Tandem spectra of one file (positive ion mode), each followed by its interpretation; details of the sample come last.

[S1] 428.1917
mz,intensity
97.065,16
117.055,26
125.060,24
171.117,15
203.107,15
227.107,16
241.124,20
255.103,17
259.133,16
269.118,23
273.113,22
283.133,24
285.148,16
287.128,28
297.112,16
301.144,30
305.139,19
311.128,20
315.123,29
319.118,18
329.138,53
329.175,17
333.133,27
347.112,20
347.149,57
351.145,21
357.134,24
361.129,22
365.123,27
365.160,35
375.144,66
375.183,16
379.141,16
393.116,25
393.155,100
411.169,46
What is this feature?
Fragments with one fitting formula: 171.117 C13H15+, 125.060 C7H9O2+, 117.055 C5H9O3+, 97.065 C6H9O+. Formula: undetermined. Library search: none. Elutes at 5.0 min.

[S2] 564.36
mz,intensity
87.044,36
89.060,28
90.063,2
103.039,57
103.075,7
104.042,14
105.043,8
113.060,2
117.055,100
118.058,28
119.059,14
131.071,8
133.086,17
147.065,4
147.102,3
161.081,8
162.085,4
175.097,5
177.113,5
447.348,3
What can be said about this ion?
Fragments with one fitting formula: 161.081 C7H13O4+, 133.086 C6H13O3+, 131.071 C6H11O3+, 117.055 C5H9O3+, 103.075 C5H11O2+, 103.039 C4H7O3+, 89.060 C4H9O2+, 87.044 C4H7O2+. Often a marker: 133.086 (polyethylene glycol unit), 89.060 (polyethylene glycol unit); isomers are possible. Formula: undetermined. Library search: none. Elutes at 5.0 min.

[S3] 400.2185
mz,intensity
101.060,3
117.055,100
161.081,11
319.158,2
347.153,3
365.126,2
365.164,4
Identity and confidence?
Fragments with one fitting formula: 161.081 C7H13O4+, 117.055 C5H9O3+. Formula: undetermined. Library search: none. Elutes at 5.0 min.

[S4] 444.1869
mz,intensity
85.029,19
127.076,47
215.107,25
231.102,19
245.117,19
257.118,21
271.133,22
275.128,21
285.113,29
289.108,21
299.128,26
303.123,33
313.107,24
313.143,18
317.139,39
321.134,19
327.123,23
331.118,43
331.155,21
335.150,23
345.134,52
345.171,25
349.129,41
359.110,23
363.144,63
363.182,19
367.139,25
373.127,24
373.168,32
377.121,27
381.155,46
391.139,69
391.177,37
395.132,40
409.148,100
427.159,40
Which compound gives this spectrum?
Fragments with one fitting formula: 127.076 C7H11O2+, 85.029 C4H5O2+. Formula: undetermined. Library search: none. Elutes at 5.1 min.

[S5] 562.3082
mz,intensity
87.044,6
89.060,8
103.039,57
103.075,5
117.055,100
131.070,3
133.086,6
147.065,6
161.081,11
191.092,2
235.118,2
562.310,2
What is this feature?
Fragments with one fitting formula: 161.081 C7H13O4+, 147.065 C6H11O4+, 133.086 C6H13O3+, 117.055 C5H9O3+, 103.075 C5H11O2+, 103.039 C4H7O3+, 89.060 C4H9O2+, 87.044 C4H7O2+. Formula: undetermined. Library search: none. Elutes at 5.1 min.

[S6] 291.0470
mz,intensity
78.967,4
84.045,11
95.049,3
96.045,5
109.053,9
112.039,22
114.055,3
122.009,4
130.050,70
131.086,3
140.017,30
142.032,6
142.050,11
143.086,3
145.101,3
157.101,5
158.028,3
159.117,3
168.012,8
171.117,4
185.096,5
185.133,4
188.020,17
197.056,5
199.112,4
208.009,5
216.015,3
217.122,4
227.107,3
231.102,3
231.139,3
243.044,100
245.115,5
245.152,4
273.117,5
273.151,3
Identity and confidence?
Fragments with one fitting formula: 130.050 C5H8NO3+, 84.045 C4H6NO+. Formula: undetermined. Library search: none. Elutes at 5.1 min.

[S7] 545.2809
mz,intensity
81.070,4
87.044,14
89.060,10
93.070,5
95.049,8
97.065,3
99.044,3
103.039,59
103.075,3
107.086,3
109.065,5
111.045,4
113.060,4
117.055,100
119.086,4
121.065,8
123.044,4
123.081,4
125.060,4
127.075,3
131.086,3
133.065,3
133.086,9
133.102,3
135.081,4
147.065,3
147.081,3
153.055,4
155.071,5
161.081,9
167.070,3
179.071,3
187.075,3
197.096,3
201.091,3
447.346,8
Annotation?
Fragments with one fitting formula: 161.081 C7H13O4+, 133.086 C6H13O3+, 121.065 C8H9O+, 117.055 C5H9O3+, 103.039 C4H7O3+, 95.049 C6H7O+, 89.060 C4H9O2+, 87.044 C4H7O2+. Formula: undetermined. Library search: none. Elutes at 5.1 min.

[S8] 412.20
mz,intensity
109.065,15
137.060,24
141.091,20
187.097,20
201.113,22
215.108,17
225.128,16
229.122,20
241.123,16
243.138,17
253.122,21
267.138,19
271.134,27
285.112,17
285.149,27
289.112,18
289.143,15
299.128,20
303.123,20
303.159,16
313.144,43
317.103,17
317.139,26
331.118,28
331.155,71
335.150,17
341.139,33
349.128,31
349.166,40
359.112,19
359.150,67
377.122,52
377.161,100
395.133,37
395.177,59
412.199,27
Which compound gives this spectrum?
Fragments with one fitting formula: 141.091 C8H13O2+, 137.060 C8H9O2+, 109.065 C7H9O+. Formula: undetermined. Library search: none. Elutes at 5.1 min.

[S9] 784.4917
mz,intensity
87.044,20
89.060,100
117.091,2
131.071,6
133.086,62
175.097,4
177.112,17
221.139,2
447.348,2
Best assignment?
Fragments with one fitting formula: 133.086 C6H13O3+, 131.071 C6H11O3+, 89.060 C4H9O2+, 87.044 C4H7O2+. Often a marker: 133.086 (polyethylene glycol unit), 89.060 (polyethylene glycol unit); isomers are possible. Formula: undetermined. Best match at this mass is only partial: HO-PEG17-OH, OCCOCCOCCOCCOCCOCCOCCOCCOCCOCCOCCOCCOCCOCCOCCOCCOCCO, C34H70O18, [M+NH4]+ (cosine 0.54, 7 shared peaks). Elutes at 5.1 min.

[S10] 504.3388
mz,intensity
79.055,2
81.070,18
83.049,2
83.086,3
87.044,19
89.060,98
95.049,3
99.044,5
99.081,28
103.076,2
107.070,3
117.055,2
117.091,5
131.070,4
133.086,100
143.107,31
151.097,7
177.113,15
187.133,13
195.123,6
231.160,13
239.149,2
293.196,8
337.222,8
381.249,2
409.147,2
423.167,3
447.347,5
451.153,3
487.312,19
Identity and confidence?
Fragments with one fitting formula: 151.097 C6H15O4+, 143.107 C8H15O2+, 133.086 C6H13O3+, 99.081 C6H11O+, 89.060 C4H9O2+, 87.044 C4H7O2+, 81.070 C6H9+. Often a marker: 133.086 (polyethylene glycol unit), 89.060 (polyethylene glycol unit); isomers are possible. Formula: undetermined. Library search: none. Elutes at 5.1 min.

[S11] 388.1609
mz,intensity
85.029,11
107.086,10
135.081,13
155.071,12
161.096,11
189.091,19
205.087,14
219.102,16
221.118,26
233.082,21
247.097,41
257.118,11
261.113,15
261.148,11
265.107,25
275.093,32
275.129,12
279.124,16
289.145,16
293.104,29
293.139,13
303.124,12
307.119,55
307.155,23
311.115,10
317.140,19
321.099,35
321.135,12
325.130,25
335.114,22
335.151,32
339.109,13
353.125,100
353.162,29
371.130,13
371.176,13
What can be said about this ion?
Fragments with one fitting formula: 135.081 C9H11O+, 107.086 C8H11+, 85.029 C4H5O2+. Formula: undetermined. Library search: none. Elutes at 5.1 min.

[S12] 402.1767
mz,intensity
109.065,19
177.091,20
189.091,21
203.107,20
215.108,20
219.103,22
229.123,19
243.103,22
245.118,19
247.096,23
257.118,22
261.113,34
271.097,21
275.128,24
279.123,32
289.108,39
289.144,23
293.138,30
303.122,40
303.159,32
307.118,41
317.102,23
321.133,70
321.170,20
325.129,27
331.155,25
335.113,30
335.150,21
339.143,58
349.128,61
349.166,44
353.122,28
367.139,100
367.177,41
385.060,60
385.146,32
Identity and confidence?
Fragments with one fitting formula: 109.065 C7H9O+. Formula: undetermined. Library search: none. Elutes at 5.2 min.

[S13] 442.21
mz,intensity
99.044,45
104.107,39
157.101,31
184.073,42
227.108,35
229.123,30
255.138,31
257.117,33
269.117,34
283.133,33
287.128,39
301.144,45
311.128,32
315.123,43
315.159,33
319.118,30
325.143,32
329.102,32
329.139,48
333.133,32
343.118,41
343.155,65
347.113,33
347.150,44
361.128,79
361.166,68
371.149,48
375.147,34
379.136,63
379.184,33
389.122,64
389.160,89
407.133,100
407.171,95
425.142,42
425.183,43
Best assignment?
Fragments with one fitting formula: 157.101 C12H13+, 104.107 C5H14NO+, 99.044 C5H7O2+. Often a marker: 104.107 (choline); isomers are possible. Formula: undetermined. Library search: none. Elutes at 5.2 min.

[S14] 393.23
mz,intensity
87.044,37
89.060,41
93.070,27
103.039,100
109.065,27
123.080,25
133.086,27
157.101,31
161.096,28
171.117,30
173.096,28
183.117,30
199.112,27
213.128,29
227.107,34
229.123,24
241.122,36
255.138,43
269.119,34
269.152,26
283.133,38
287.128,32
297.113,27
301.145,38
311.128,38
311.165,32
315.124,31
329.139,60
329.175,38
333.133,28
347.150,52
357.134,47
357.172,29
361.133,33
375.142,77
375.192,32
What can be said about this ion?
Fragments with one fitting formula: 171.117 C13H15+, 157.101 C12H13+, 133.086 C6H13O3+, 123.080 C8H11O+, 109.065 C7H9O+, 103.039 C4H7O3+, 93.070 C7H9+, 89.060 C4H9O2+, 87.044 C4H7O2+. Often a marker: 133.086 (polyethylene glycol unit), 89.060 (polyethylene glycol unit); isomers are possible. Formula: undetermined. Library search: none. Elutes at 5.2 min.

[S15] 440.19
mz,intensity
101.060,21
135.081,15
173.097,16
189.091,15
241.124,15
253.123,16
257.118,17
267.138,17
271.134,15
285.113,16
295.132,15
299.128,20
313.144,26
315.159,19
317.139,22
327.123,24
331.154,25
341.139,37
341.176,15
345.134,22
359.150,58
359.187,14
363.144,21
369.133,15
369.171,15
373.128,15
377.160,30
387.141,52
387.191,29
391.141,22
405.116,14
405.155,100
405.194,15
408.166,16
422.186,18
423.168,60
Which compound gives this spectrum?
Fragments with one fitting formula: 135.081 C9H11O+, 101.060 C5H9O2+. Formula: undetermined. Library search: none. Elutes at 5.2 min.

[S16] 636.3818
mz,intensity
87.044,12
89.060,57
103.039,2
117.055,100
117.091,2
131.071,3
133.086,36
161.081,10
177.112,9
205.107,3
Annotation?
Fragments with one fitting formula: 161.081 C7H13O4+, 133.086 C6H13O3+, 117.055 C5H9O3+, 89.060 C4H9O2+, 87.044 C4H7O2+. Often a marker: 133.086 (polyethylene glycol unit), 89.060 (polyethylene glycol unit); isomers are possible. Formula: undetermined. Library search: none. Elutes at 5.2 min.

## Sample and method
Source given for the study: environmental samples
Instrument: Q Exactive
Study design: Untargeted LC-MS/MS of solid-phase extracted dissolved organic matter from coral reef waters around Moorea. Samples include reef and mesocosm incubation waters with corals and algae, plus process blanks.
Setting: coral reef, Moorea
Material: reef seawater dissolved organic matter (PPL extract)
Extract: solid-phase extraction (PPL)
Data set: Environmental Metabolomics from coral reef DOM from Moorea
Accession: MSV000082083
